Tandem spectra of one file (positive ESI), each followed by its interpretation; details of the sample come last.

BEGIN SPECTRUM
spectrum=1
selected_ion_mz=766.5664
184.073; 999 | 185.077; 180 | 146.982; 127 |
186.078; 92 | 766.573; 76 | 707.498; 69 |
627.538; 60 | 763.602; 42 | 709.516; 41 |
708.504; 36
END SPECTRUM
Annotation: Ion C40H81NO10P+, likely [M+H]+ of C40H80NO10P; structure open. Confidence 0.87. It comes off at 8.8 min.

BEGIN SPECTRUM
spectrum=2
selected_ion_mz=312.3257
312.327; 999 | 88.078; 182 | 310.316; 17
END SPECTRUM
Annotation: The ion is C20H42NO+. A better scan would help confirm this. It comes off at 8.8 min.

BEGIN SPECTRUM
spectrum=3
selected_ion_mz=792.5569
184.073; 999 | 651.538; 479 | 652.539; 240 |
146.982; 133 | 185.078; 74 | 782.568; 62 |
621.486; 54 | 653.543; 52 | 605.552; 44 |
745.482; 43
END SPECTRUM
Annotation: Tentative composition C45H79NO8P+. A better scan would help confirm this. Confidence 0.70. It comes off at 8.8 min.
Peaks: 605.552 = C39H73O4+ | 651.538 = C43H71O4+ | 652.539 = C39H75NO4P+

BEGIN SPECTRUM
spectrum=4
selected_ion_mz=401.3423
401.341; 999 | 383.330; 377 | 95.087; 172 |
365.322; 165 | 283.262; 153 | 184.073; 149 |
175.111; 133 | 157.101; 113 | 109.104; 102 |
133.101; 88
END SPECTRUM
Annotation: Mass differences fit H2O to 383.330, 2 H2O to 365.322. Candidate ion formulas, none certain: C27H45O2+ (77% of fragment height). Under C27H45O2+: assigned ions: 383.330 C27H43O+, 365.322 C27H41+, 283.262 C18H35O2+, 175.111 C12H15O+, 157.101 C12H13+, 133.101 C10H13+, 95.087 C7H11+. It comes off at 8.9 min.

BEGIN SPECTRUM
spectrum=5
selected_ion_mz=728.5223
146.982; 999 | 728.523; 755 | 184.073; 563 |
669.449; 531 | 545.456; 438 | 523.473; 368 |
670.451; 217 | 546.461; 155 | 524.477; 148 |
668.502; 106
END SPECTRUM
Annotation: Ion C38H76NNaO8P+, likely [M+Na]+ of C38H76NO8P; structure open. Confidence 0.75. It comes off at 8.9 min.
Peaks: 146.982 = C2H5NaO4P+ | 669.449 = C35H67NaO8P+ (loss of C3H9N) | 728.523 = precursor

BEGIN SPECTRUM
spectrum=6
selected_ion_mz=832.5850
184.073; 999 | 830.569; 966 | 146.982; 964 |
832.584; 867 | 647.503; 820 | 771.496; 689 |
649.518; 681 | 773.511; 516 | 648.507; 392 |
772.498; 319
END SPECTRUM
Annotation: Tentatively the lipid PC 40:7 (C48H82NO8P, [M+H]+). A better scan would help confirm this. Confidence 0.68. It comes off at 8.9 min.
Peaks: 773.511 = C45H74O8P+ (loss of C3H9N) | 832.584 = precursor

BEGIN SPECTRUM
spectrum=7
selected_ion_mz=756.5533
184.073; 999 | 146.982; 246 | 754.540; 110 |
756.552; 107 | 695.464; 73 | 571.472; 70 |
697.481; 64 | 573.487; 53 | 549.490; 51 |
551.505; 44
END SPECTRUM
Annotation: Ion C42H79NO8P+, likely [M+H]+ of C42H78NO8P; structure open. Confidence 0.87. It comes off at 9.1 min.
Peaks: 549.490 = C35H65O4+ | 551.505 = C35H67O4+ | 571.472 = C37H63O4+ | 573.487 = C37H65O4+ | 697.481 = C39H70O8P+ (loss of C3H9N) | 756.552 = precursor

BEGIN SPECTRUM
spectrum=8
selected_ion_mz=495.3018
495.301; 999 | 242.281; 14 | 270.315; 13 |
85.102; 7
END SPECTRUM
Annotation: The ion is C29H45NaO3P+. Another ion of the same compound would help confirm this. It comes off at 9.2 min.

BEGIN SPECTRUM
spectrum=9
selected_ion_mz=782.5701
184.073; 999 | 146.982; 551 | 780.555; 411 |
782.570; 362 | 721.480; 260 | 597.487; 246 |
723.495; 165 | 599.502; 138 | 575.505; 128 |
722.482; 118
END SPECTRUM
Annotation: Tentative composition C42H82NNaO8P+. Confidence 0.86. It comes off at 9.3 min.
Peaks: 146.982 = C2H5NaO4P+ | 723.495 = C39H73NaO8P+ (loss of C3H9N) | 782.570 = precursor

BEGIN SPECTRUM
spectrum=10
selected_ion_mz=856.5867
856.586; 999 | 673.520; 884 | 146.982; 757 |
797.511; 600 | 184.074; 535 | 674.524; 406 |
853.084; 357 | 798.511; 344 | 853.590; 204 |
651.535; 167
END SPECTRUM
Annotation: Tentatively the lipid PC 40:6 (C48H84NO8P, [M+Na]+). Confidence 0.54. It comes off at 9.3 min.
Peaks: 146.982 = C2H5NaO4P+ | 797.511 = C45H75NaO8P+ (loss of C3H9N) | 798.511 = C44H74NNaO8P+ (loss of C4H10)

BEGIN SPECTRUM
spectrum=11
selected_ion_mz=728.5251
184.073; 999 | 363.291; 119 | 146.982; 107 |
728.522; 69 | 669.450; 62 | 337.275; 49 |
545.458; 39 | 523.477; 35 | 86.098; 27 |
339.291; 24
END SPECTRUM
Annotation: Ion C40H75NO8P+, likely [M+H]+ of C40H74NO8P; structure open. Confidence 0.89. It comes off at 9.4 min.
Peaks: 337.275 = C21H37O3+ | 363.291 = C23H39O3+ | 669.450 = C37H66O8P+ (loss of C3H9N) | 728.522 = precursor

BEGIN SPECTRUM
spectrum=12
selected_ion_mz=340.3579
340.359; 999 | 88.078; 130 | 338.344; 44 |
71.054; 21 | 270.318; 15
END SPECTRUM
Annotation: The ion is C22H46NO+. A better scan would help confirm this. It comes off at 9.4 min.

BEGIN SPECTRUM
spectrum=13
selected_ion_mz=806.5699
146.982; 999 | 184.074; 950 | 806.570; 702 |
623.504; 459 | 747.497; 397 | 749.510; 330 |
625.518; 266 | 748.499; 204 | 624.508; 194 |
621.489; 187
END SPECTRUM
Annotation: The ion is C46H81NO8P+. Class: Glycerophospholipids. Confidence 0.95. It comes off at 9.5 min.
Peaks: 747.497 = C43H72O8P+ (loss of C3H9N) | 748.499 = C42H71NO8P+ (loss of C4H10) | 749.510 = C43H74O8P+ (loss of C3H7N) | 806.570 = precursor

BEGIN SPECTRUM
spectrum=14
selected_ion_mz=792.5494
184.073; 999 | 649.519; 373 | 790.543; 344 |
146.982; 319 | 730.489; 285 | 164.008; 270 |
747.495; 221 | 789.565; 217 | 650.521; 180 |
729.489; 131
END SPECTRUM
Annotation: Tentative composition C45H79NO8P+. A better scan would help confirm this. Confidence 0.67. It comes off at 9.6 min.
Peaks: 729.489 = C43H70O7P+ (loss of C2H9NO) | 747.495 = C43H72O8P+ (loss of C2H7N)

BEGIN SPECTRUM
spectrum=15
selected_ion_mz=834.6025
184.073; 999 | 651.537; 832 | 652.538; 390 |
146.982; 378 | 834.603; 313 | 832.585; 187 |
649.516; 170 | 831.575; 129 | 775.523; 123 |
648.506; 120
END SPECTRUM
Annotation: Tentatively the lipid PC 40:6 (C48H84NO8P, [M+H]+). A better scan would help confirm this. Confidence 0.69. It comes off at 9.6 min.
Peaks: 775.523 = C45H76O8P+ (loss of C3H9N) | 834.603 = precursor

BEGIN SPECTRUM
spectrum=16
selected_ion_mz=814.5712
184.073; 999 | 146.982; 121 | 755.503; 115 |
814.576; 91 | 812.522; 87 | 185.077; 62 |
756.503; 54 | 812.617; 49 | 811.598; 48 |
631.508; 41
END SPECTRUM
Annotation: Tentative composition C46H82NNaO7P+. Another ion of the same compound would help confirm this. Confidence 0.67. It comes off at 9.7 min.
Peaks: 146.982 = C2H5NaO4P+ | 755.503 = C43H73NaO7P+ (loss of C3H9N) | 814.576 = precursor

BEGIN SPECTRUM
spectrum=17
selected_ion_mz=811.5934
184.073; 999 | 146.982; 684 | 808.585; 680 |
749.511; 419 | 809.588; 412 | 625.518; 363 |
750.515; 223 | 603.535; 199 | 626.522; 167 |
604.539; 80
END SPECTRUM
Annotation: Tentative composition C45H84N2O8P+. Another ion of the same compound would help confirm this. It comes off at 9.7 min.

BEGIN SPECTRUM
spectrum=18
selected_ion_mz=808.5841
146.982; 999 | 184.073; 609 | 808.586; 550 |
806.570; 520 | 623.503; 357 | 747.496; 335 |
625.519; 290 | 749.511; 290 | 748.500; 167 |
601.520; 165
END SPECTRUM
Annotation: Tentative composition C44H84NNaO8P+. Confidence 0.52. It comes off at 9.7 min.
Peaks: 146.982 = C2H5NaO4P+ | 749.511 = C41H75NaO8P+ (loss of C3H9N) | 808.586 = precursor

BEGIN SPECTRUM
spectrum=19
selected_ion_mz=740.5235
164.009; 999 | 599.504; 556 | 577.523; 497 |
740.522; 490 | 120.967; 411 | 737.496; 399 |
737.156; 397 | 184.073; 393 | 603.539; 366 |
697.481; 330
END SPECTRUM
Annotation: Tentative composition C39H76NNaO8P+. Class: Glycerophospholipids. Confidence 0.79. It comes off at 9.7 min.
Peaks: 164.009 = C2H8NNaO4P+ | 577.523 = C37H69O4+ | 599.504 = C37H68NaO4+ | 697.481 = C37H71NaO8P+ (loss of C2H5N) | 740.522 = precursor

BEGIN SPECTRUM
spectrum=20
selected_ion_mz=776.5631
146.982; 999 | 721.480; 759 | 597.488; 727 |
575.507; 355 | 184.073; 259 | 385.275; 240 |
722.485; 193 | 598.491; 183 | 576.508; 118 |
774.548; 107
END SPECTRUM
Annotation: Tentative composition C45H79NO7P+. It comes off at 9.8 min.

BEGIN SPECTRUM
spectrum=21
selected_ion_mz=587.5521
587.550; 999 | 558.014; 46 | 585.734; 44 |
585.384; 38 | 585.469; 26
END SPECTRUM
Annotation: Tentative composition C36H72N2NaO2+. Another ion of the same compound would help confirm this. It comes off at 9.8 min.

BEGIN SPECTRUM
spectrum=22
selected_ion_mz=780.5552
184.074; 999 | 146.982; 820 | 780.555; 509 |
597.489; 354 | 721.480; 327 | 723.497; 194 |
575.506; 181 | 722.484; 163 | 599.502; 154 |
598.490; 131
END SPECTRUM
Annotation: Tentative composition C42H80NNaO8P+. Confidence 0.62. It comes off at 9.9 min.
Peaks: 146.982 = C2H5NaO4P+ | 721.480 = C39H71NaO8P+ (loss of C3H9N) | 723.497 = C39H73NaO8P+ (loss of C3H7N) | 780.555 = precursor

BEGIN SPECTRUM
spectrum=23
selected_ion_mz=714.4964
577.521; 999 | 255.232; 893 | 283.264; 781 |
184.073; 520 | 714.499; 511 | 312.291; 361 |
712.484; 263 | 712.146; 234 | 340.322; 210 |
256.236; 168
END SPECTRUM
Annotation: Candidate ion formulas, none certain: C42H68NO8+ (75% of fragment height). It comes off at 9.9 min.

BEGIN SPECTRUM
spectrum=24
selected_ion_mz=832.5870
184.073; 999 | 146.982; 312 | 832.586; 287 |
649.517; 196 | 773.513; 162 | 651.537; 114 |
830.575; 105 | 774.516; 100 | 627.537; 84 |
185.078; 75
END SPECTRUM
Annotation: Tentative composition C46H84NNaO8P+. Confidence 0.61. It comes off at 10.0 min.
Peaks: 146.982 = C2H5NaO4P+ | 773.513 = C43H75NaO8P+ (loss of C3H9N) | 832.586 = precursor

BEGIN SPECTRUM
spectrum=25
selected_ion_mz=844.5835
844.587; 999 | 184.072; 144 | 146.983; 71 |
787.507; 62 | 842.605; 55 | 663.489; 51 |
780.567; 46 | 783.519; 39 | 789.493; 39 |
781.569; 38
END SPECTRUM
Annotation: Tentative composition C47H84NNaO8P+. A better scan would help confirm this. Confidence 0.72. It comes off at 10.0 min.
Peaks: 146.983 = C2H5NaO4P+ | 780.567 = C46H80NNaO5P+ (loss of CH2O2 + H2O) | 844.587 = precursor

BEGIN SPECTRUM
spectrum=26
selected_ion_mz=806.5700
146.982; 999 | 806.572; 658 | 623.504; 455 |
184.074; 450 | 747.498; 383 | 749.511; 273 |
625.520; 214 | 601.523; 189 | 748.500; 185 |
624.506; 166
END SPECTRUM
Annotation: The ion is C46H81NO8P+. Confidence 0.95. It comes off at 10.0 min.
Peaks: 601.523 = C39H69O4+ | 747.498 = C43H72O8P+ (loss of C3H9N) | 749.511 = C43H74O8P+ (loss of C3H7N) | 806.572 = precursor

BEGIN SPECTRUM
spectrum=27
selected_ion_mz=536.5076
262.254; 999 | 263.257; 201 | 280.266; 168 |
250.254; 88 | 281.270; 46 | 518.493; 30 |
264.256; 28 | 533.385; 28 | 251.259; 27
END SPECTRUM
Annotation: Tentatively the lipid Cer 34:2;O2 (C34H65NO3, [M+H]+). Confidence 0.54. It comes off at 10.3 min.
Peaks: 250.254 = C17H32N+ | 262.254 = C18H32N+ | 280.266 = C18H34NO+

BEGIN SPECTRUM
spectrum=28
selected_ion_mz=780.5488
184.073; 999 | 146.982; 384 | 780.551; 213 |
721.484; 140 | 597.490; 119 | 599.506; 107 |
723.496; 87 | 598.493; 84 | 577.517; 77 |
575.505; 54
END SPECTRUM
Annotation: Tentative composition C42H80NNaO8P+. Confidence 0.62. It comes off at 10.4 min.
Peaks: 146.982 = C2H5NaO4P+ | 721.484 = C39H71NaO8P+ (loss of C3H9N) | 723.496 = C39H73NaO8P+ (loss of C3H7N) | 780.551 = precursor

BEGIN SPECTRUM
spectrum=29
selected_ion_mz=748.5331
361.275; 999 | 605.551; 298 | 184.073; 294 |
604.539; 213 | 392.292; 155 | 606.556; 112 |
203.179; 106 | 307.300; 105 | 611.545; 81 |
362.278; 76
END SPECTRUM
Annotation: Tentative composition C43H75NO7P+. A better scan would help confirm this. Confidence 0.89. It comes off at 10.5 min.
Peaks: 203.179 = C15H23+ | 307.300 = C21H39O+ | 361.275 = C23H37O3+ | 392.292 = C20H43NO4P+ | 605.551 = C39H73O4+ | 611.545 = C41H71O3+

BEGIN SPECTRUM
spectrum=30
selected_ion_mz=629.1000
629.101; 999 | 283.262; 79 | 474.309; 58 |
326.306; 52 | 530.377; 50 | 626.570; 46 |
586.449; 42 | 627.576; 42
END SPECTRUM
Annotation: Reads as inorganic or metal-containing ion. A better scan would help confirm this. Confidence 0.74. It comes off at 10.7 min.

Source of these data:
Source: Mus musculus
Mass spectrometer: impact
Preparation in this study: Tissue extracts analysed by C18 reversed-phase UHPLC on a Bruker maXis Impact, positive polarity LC-MS/MS.
Method: C18 RP-UHPLC positive maXis Impact
Material: uterus
